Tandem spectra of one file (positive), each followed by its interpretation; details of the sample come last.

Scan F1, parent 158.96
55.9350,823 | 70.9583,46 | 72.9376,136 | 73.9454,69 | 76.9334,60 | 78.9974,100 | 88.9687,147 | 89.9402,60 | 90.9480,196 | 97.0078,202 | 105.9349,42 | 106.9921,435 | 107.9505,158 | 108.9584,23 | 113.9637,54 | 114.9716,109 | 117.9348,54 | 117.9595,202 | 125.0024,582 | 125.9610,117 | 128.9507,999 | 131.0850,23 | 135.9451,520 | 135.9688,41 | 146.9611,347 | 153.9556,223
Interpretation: Reads as inorganic or metal-containing ion. RT = 3.3 min

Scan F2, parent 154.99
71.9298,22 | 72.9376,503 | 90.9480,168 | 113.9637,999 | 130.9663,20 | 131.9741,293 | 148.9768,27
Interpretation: Reads as inorganic or metal-containing ion. RT = 3.3 min

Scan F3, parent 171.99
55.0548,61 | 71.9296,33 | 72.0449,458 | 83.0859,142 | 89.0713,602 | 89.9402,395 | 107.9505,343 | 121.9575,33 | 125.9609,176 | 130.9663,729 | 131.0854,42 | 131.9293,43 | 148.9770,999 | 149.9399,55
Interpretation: Reads as inorganic or metal-containing ion. RT = 3.3 min

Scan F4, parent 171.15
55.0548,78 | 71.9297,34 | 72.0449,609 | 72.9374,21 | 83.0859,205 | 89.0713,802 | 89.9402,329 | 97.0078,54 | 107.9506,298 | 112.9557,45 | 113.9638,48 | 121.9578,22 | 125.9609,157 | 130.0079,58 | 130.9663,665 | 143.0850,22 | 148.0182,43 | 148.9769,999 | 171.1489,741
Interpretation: By mass alone: 89.0713 C3H9N2O+, 83.0859 C6H11+, 72.0449 C3H6NO+, 55.0548 C4H7+. RT = 3.3 min

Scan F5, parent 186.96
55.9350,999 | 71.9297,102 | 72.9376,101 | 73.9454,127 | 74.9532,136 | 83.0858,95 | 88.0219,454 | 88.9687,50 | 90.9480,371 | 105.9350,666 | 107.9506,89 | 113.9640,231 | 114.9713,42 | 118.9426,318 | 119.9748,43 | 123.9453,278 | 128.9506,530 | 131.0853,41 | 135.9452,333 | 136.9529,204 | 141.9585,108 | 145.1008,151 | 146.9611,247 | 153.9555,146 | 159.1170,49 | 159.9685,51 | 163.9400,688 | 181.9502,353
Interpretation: Reads as inorganic or metal-containing ion. RT = 3.3 min

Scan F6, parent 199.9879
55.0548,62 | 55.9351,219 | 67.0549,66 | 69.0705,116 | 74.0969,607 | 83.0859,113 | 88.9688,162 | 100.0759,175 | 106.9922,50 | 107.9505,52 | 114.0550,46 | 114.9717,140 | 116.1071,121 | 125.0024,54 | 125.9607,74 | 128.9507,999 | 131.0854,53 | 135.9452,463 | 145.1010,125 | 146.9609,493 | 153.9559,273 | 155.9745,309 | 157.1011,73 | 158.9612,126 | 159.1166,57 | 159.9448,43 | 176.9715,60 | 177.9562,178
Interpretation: Likely iron adduct ion: FeC5H8N2O3+. RT = 3.3 min

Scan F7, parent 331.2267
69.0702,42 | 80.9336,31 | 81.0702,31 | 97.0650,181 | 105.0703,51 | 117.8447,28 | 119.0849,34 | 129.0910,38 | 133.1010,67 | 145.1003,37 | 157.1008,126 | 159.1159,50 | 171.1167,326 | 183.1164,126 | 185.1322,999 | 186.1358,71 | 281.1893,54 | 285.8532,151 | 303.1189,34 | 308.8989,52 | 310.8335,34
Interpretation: By mass alone: 171.1167 C13H15+, 157.1008 C12H13+, 105.0703 C8H9+, 97.0650 C6H9O+. RT = 3.3 min

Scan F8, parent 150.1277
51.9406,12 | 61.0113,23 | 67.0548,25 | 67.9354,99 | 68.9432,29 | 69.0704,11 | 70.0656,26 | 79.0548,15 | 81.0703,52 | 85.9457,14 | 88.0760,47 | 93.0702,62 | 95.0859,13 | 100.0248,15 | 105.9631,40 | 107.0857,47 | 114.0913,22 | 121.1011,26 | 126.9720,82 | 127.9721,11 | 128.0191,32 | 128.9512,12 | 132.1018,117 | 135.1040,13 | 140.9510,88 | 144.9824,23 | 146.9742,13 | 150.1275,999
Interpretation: By mass alone: 107.0857 C8H11+, 95.0859 C7H11+, 93.0702 C7H9+, 81.0703 C6H9+, 79.0548 C6H7+, 70.0656 C4H8N+, 69.0704 C5H9+, 67.0548 C5H7+. Possible markers: 70.0656 (proline immonium). RT = 3.4 min

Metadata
Species: Euphorbiaceae
Instrument: Q-Exactive Plus
Preparation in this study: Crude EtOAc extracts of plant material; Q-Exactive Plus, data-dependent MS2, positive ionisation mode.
Method: Q-Exactive Plus, ddMS2, positive mode
Setting: New Caledonia
Extract: ethyl acetate
Material: plant crude extract
Data set: New Caledonian Euphorbiaceae part1
